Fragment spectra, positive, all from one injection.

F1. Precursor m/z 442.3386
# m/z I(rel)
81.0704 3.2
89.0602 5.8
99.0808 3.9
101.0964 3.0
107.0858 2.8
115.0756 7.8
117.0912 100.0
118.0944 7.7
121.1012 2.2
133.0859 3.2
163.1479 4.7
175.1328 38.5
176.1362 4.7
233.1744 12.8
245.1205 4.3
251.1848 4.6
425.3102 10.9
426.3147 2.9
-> Likely PPG (7), CC(O)COC(C)COC(C)COC(C)COC(C)COC(C)COC(C)CO (C21H44O8, [M+NH4]+). Class: Organooxygen compounds. Estimated probability 0.74. RT 3.5 min.
Peak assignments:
- 89.0602 C4H9O2+ (piece *COC(C)CO)
- 115.0756 C6H11O2+
- 117.0912 C6H13O2+
- 163.1479 C12H19+
- 175.1328 C9H19O3+
- 233.1744 C12H25O4+
- 251.1848 C12H27O5+
- 425.3102 C21H45O8+
Candidates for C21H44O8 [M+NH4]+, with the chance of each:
- PPG (7), CC(O)COC(C)COC(C)COC(C)COC(C)COC(C)COC(C)CO 0.74
- CC(O)COCC(C)OCC(C)OCC(C)OCC(C)OCC(C)OCC(C)O 0.04
- none of these 0.22

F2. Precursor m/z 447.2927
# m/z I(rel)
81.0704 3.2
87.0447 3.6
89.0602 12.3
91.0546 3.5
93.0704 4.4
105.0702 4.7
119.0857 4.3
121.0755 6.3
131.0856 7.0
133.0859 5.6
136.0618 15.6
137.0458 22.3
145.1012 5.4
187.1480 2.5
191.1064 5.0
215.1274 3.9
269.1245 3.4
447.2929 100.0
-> Tentative composition C21H44NaO8+. This ion alone may not settle the call. Estimated probability 0.77. RT 3.6 min.
Peak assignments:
- 81.0704 C6H9+
- 87.0447 C4H7O2+
- 89.0602 C4H9O2+
- 91.0546 C7H7+
- 93.0704 C7H9+
- 105.0702 C8H9+
- 119.0857 C9H11+
- 131.0856 C10H11+
- 145.1012 C11H13+
- 187.1480 C14H19+
- 191.1064 C12H15O2+
- 215.1274 C11H19O4+
- 269.1245 C10H21O8+
- 447.2929 precursor

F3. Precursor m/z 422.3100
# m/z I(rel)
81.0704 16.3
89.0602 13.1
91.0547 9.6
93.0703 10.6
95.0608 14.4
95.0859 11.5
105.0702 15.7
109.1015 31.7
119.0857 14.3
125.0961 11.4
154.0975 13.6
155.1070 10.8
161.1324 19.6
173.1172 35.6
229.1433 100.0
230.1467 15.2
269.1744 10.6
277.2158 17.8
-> Tentatively the lipid MG 18:1;O3 (C21H40O7, [M+NH4]+). Estimated probability 0.52. RT 3.6 min.
Peak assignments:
- 81.0704 C6H9+
- 89.0602 C4H9O2+
- 91.0547 C7H7+
- 93.0703 C7H9+
- 95.0859 C7H11+
- 105.0702 C8H9+
- 109.1015 C8H13+
- 119.0857 C9H11+
- 125.0961 C8H13O+
- 155.1070 C9H15O2+
- 161.1324 C12H17+
- 173.1172 C9H17O3+
- 229.1433 C12H21O4+
- 277.2158 C18H29O2+

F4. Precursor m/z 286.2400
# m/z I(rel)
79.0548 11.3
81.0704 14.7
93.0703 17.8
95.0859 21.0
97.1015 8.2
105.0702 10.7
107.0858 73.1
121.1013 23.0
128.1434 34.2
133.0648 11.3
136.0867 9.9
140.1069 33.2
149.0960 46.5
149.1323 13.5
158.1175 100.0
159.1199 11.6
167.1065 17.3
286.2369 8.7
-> Tentative composition C16H32NO3+. Estimated probability 0.72. RT 3.6 min.
Peak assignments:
- 79.0548 C6H7+
- 81.0704 C6H9+
- 93.0703 C7H9+
- 95.0859 C7H11+
- 97.1015 C7H13+
- 105.0702 C8H9+
- 107.0858 C8H11+
- 121.1013 C9H13+
- 128.1434 C8H18N+
- 133.0648 C9H9O+
- 140.1069 C8H14NO+
- 149.0960 C10H13O+
- 149.1323 C11H17+
- 158.1175 C8H16NO2+
- 286.2369 precursor

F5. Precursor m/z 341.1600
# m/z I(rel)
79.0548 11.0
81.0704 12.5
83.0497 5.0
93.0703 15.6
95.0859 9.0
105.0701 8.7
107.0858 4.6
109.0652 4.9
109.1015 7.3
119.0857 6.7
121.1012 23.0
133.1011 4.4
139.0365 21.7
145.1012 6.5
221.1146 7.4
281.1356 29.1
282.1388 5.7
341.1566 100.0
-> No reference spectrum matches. No formula scored well. Low-mass fragments fit 145.1012 C11H13+, 121.1012 C9H13+, 119.0857 C9H11+, 109.1015 C8H13+, 109.0652 C7H9O+, 107.0858 C8H11+, 105.0701 C8H9+, 95.0859 C7H11+, 93.0703 C7H9+, 83.0497 C5H7O+, 81.0704 C6H9+, 79.0548 C6H7+. RT 3.6 min.

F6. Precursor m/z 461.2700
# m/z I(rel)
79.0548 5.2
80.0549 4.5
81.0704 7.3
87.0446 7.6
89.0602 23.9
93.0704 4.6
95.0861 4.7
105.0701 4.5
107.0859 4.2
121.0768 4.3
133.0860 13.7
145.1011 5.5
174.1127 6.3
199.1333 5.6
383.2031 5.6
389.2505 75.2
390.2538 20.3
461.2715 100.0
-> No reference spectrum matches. No formula scored well. Low-mass fragments fit 145.1011 C11H13+, 107.0859 C8H11+, 105.0701 C8H9+, 95.0861 C7H11+, 93.0704 C7H9+, 89.0602 C4H9O2+, 87.0446 C4H7O2+, 81.0704 C6H9+, 79.0548 C6H7+. RT 3.6 min.

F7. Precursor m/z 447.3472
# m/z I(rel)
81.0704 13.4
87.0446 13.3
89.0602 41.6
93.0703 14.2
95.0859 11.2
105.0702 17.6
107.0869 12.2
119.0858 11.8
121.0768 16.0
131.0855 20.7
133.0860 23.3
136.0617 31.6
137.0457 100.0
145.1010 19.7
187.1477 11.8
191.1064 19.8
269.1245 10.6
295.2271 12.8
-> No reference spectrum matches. No formula scored well. Low-mass fragments fit 145.1010 C11H13+, 131.0855 C10H11+, 119.0858 C9H11+, 105.0702 C8H9+, 95.0859 C7H11+, 93.0703 C7H9+, 89.0602 C4H9O2+, 87.0446 C4H7O2+, 81.0704 C6H9+. RT 3.7 min.

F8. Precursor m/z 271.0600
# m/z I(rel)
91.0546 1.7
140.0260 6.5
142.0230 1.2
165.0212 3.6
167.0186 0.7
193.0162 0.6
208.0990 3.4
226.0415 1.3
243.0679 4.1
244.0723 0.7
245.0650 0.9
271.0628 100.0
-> Ion C15H12ClN2O+, likely [M+H]+ of C15H11ClN2O; structure open. Estimated probability 0.79. RT 3.7 min.
Peak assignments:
- 91.0546 C7H7+
- 140.0260 C7H7ClN+
- 165.0212 C8H6ClN2+
- 193.0162 C9H6ClN2O+
- 208.0990 C14H12N2+•
- 226.0415 C14H9ClN+
- 243.0679 C14H12ClN2+
- 271.0628 precursor

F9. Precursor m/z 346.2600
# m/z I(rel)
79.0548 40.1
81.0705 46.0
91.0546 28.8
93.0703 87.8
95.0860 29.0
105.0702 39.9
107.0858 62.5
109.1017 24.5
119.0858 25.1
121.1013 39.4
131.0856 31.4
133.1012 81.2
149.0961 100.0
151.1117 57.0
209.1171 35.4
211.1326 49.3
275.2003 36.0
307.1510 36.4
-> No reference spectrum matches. Ranked ion formulas (unconfirmed): C18H36NO5+ 0.24. Low-mass fragments fit 131.0856 C10H11+, 121.1013 C9H13+, 119.0858 C9H11+, 109.1017 C8H13+, 107.0858 C8H11+, 105.0702 C8H9+, 95.0860 C7H11+, 93.0703 C7H9+, 91.0546 C7H7+, 81.0705 C6H9+, 79.0548 C6H7+. RT 3.7 min.

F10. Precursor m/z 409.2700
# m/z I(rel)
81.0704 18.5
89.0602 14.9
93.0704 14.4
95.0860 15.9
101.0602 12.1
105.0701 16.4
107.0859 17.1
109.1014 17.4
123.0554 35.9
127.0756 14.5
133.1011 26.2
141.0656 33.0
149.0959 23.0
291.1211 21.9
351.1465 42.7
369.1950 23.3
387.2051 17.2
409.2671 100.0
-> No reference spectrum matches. No formula scored well. Low-mass fragments fit 141.0656 C6H9N2O2+, 109.1014 C8H13+, 107.0859 C8H11+, 105.0701 C8H9+, 101.0602 C5H9O2+, 95.0860 C7H11+, 93.0704 C7H9+, 89.0602 C4H9O2+, 81.0704 C6H9+. RT 3.7 min.

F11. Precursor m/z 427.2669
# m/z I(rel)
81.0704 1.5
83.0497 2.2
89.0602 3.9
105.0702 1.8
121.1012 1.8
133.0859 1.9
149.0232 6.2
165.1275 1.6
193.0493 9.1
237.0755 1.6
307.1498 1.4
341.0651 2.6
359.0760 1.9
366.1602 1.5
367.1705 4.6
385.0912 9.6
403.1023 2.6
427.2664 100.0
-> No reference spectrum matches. No formula scored well. Low-mass fragments fit 121.1012 C9H13+, 105.0702 C8H9+, 89.0602 C4H9O2+, 83.0497 C5H7O+, 81.0704 C6H9+. RT 3.7 min.

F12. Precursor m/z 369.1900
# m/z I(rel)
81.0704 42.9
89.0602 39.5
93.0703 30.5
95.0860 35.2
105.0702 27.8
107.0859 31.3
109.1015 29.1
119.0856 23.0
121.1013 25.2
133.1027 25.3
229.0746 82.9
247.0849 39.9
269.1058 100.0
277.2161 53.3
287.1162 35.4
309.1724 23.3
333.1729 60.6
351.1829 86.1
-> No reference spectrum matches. No formula scored well. Low-mass fragments fit 121.1013 C9H13+, 119.0856 C9H11+, 109.1015 C8H13+, 107.0859 C8H11+, 105.0702 C8H9+, 95.0860 C7H11+, 93.0703 C7H9+, 89.0602 C4H9O2+, 81.0704 C6H9+. RT 3.8 min.

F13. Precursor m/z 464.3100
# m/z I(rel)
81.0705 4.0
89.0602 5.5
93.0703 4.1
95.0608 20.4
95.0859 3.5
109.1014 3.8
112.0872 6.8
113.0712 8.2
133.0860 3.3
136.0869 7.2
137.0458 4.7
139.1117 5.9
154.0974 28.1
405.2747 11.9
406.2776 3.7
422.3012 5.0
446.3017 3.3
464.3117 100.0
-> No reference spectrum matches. Ranked ion formulas (unconfirmed): C25H42N3O5+ 0.36. Precursor loses H2O to 446.3017, C2H2O to 422.3012. Low-mass fragments fit 154.0974 C7H12N3O+, 136.0869 C7H10N3+, 113.0712 C5H9N2O+, 109.1014 C8H13+, 95.0859 C7H11+, 95.0608 C5H7N2+, 93.0703 C7H9+, 89.0602 C4H9O2+, 81.0705 C6H9+. RT 3.8 min.

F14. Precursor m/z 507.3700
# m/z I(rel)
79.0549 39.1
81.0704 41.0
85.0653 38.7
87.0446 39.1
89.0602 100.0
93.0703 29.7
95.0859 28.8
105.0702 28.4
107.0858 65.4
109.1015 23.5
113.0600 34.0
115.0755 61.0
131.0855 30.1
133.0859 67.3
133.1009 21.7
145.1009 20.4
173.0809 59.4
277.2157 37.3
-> Tentative composition C30H51O6+. This scan alone may not settle the call. Estimated probability 0.65. RT 3.8 min.
Peak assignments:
- 79.0549 C6H7+
- 81.0704 C6H9+
- 85.0653 C5H9O+
- 87.0446 C4H7O2+
- 93.0703 C7H9+
- 95.0859 C7H11+
- 105.0702 C8H9+
- 107.0858 C8H11+
- 109.1015 C8H13+
- 113.0600 C6H9O2+
- 115.0755 C6H11O2+
- 131.0855 C10H11+
- 145.1009 C11H13+
- 173.0809 C8H13O4+
- 277.2157 C18H29O2+

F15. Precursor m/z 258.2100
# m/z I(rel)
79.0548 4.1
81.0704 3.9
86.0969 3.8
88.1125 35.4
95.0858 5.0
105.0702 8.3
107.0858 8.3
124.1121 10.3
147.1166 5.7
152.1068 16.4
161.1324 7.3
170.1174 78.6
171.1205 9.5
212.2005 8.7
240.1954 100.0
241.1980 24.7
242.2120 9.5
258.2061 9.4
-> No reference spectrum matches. No formula scored well. RT 3.8 min.

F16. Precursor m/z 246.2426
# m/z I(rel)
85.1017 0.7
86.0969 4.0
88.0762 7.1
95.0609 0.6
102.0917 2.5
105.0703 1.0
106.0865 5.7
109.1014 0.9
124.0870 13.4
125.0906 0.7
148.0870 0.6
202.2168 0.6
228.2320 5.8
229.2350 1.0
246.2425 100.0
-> Ion formula C14H32NO2+; adduct and structure open. Class: Fatty Acyls. Estimated probability 1.00. RT 3.8 min.
Peak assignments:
- 85.1017 C6H13+
- 109.1014 C8H13+
- 202.2168 C12H28NO+
- 228.2320 C14H30NO+
- 246.2425 precursor

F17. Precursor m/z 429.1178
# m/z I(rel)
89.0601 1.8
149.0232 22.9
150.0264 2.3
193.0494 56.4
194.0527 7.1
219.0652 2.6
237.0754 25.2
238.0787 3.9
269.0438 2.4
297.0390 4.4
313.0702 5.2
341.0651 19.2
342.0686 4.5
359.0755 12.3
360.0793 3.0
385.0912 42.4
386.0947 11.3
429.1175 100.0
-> [M+H]+ of C22H20O9; best candidate, uncertain: O=C1OCCOCCOC(=O)c2ccc(cc2)C(=O)OCCOC(=O)c2ccc1cc2. Class: Carboxylic acids and derivatives. Estimated probability 0.50. RT 3.8 min.
Peak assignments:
- 149.0232 C8H5O3+
- 193.0494 C10H9O4+
- 219.0652 C12H11O4+
- 237.0754 C12H13O5+
- 269.0438 C15H9O5+
- 297.0390 C16H9O6+
- 313.0702 C17H13O6+
- 341.0651 C18H13O7+
- 359.0755 C18H15O8+
- 385.0912 C20H17O8+
- 429.1175 precursor
Candidates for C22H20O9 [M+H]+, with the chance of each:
- O=C1OCCOCCOC(=O)c2ccc(cc2)C(=O)OCCOC(=O)c2ccc1cc2 0.50
- O=C1OCCOCCOC(=O)c2cccc(c2)C(=O)OCCOC(=O)c2cccc1c2 0.08
- none of these 0.42

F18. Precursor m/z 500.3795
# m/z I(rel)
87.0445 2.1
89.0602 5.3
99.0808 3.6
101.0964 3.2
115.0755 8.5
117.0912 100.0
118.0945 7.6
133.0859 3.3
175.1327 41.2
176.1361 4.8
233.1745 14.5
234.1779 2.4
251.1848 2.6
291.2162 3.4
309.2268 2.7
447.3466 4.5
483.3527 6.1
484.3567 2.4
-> Likely PPG (8), CC(O)COC(C)COC(C)COC(C)COC(C)COC(C)COC(C)COC(C)CO (C24H50O9, [M+NH4]+). Estimated probability 0.76. RT 3.9 min.
Peak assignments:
- 89.0602 C4H9O2+ (piece *COC(C)CO)
- 115.0755 C6H11O2+
- 117.0912 C6H13O2+
- 175.1327 C9H19O3+
- 233.1745 C12H25O4+
- 483.3527 C24H51O9+
Candidates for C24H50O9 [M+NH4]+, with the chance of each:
- PPG (8), CC(O)COC(C)COC(C)COC(C)COC(C)COC(C)COC(C)COC(C)CO 0.76
- OCCCOCCCOCCCOCCCOCCCOCCCOCCCOCCCO 0.05
- CC(O)COC(C)COC(C)COC(C)COCC(C)OCC(C)OCC(C)OCC(C)O 0.04
- none of these 0.15

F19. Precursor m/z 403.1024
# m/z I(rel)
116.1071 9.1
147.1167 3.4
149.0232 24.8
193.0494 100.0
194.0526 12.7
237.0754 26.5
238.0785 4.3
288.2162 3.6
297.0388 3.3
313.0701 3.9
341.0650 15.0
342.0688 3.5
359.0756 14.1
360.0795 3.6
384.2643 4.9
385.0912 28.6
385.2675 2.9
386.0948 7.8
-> [M+H]+ of C20H18O9; best candidate, uncertain: O=C(O)c1ccc(C(=O)OCCOC(=O)c2ccc(C(=O)OCCO)cc2)cc1. Estimated probability 0.56. RT 3.9 min.
Peak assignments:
- 149.0232 C8H5O3+
- 193.0494 C10H9O4+
- 237.0754 C12H13O5+
- 341.0650 C18H13O7+
- 359.0756 C18H15O8+
- 385.0912 C20H17O8+
Candidates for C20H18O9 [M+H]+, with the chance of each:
- O=C(O)c1ccc(C(=O)OCCOC(=O)c2ccc(C(=O)OCCO)cc2)cc1 0.56
- O=C(O)c1ccc(C(=O)OCCOCCOC(=O)c2ccc(C(=O)O)cc2)cc1 0.03
- none of these 0.41

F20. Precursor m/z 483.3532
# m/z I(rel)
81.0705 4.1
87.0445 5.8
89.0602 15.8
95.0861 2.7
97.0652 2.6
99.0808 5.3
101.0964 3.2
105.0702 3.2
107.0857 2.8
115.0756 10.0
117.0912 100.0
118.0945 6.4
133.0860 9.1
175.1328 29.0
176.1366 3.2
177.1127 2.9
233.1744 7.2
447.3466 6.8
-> [M+H]+ of C24H50O9; best candidate, uncertain: PPG (8), CC(O)COC(C)COC(C)COC(C)COC(C)COC(C)COC(C)COC(C)CO. Class: Organooxygen compounds. Estimated probability 0.61. RT 3.9 min.
Peak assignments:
- 81.0705 C6H9+
- 87.0445 C4H7O2+
- 89.0602 C4H9O2+
- 99.0808 C6H11O+
- 115.0756 C6H11O2+
- 117.0912 C6H13O2+
- 175.1328 C9H19O3+
- 233.1744 C12H25O4+
Candidates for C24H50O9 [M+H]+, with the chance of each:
- PPG (8), CC(O)COC(C)COC(C)COC(C)COC(C)COC(C)COC(C)COC(C)CO 0.61
- OCCCOCCCOCCCOCCCOCCCOCCCOCCCOCCCO 0.03
- CC(O)COC(C)COC(C)COC(C)COCC(C)OCC(C)OCC(C)OCC(C)O 0.03
- none of these 0.33

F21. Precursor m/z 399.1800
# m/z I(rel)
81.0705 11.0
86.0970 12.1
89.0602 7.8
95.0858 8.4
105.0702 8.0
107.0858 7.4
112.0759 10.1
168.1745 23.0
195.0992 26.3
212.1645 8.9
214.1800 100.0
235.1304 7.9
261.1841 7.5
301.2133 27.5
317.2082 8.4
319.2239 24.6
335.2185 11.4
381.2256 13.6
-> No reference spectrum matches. No formula scored well. Precursor loses SO3 to 319.2239. Low-mass fragments fit 168.1745 C11H22N+, 107.0858 C8H11+, 105.0702 C8H9+, 95.0858 C7H11+, 89.0602 C4H9O2+, 86.0970 C5H12N+, 81.0705 C6H9+. RT 3.9 min.

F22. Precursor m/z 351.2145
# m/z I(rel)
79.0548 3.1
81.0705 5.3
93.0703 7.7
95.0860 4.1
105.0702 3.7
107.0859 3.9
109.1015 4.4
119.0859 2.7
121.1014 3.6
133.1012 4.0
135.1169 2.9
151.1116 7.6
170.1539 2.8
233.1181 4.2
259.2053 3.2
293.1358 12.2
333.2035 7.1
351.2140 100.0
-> Tentative composition C18H32NaO5+. This ion alone may not settle the call. Estimated probability 0.57. RT 3.9 min.
Peak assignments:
- 79.0548 C6H7+
- 81.0705 C6H9+
- 93.0703 C7H9+
- 95.0860 C7H11+
- 105.0702 C8H9+
- 107.0859 C8H11+
- 109.1015 C8H13+
- 119.0859 C9H11+
- 121.1014 C9H13+
- 135.1169 C10H15+
- 151.1116 C10H15O+
- 259.2053 C18H27O+
- 293.1358 C14H22NaO5+
- 333.2035 C18H30NaO4+
- 351.2140 precursor

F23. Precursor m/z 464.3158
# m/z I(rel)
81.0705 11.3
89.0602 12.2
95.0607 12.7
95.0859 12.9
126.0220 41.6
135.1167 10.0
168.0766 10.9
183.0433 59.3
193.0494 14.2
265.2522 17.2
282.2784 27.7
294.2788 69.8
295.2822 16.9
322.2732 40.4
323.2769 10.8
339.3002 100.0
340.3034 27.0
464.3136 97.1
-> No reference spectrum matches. No formula scored well. Low-mass fragments fit 168.0766 C7H10N3O2+, 135.1167 C10H15+, 95.0859 C7H11+, 95.0607 C5H7N2+, 89.0602 C4H9O2+, 81.0705 C6H9+. RT 3.9 min.

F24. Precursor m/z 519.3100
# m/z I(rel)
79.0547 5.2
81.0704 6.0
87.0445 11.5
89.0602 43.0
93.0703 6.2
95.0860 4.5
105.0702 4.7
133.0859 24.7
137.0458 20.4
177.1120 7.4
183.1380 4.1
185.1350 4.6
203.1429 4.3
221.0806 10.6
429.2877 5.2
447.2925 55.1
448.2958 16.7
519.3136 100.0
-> Ion C24H48NaO10+, likely [M+Na]+ of C24H48O10; structure open. Estimated probability 0.89. RT 3.9 min.
Peak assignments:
- 79.0547 C6H7+
- 81.0704 C6H9+
- 87.0445 C4H7O2+
- 89.0602 C4H9O2+
- 93.0703 C7H9+
- 95.0860 C7H11+
- 105.0702 C8H9+
- 177.1120 C8H17O4+
- 183.1380 C11H19O2+
- 203.1429 C14H19O+
- 221.0806 C12H13O4+
- 429.2877 C23H41O7+
- 447.2925 C21H44NaO8+
- 519.3136 precursor
Candidates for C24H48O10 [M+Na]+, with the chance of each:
- CCCCCCCOCCOCCOCCOCCOCCOCCOCCOCCC(=O)O 0.28
- CCCCCCCCCCCC(=O)OCC(O)COCC(O)COCC(O)COCC(O)CO 0.05
- CCCCCCC(OCC(O)CO)C(O)C(O)C(CCCCCCCC(=O)O)OCC(O)CO 0.04
- none of these 0.63

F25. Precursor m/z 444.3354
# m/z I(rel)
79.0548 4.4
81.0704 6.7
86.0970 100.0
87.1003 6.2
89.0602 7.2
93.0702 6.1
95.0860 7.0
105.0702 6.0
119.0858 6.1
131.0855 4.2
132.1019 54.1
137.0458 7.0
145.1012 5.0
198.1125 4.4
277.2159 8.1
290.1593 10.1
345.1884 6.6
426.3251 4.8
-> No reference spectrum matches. No formula scored well. Low-mass fragments fit 119.0858 C9H11+, 105.0702 C8H9+, 95.0860 C7H11+, 93.0702 C7H9+, 89.0602 C4H9O2+, 86.0970 C5H12N+, 81.0704 C6H9+. RT 3.9 min.

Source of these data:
Species: Homo sapiens
Instrument: Q Exactive
Preparation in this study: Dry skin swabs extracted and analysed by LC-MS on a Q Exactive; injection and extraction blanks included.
Material: skin swab, left hip (dry swab)
Time: 10 days since placement
Clinical group: post rupture
Study: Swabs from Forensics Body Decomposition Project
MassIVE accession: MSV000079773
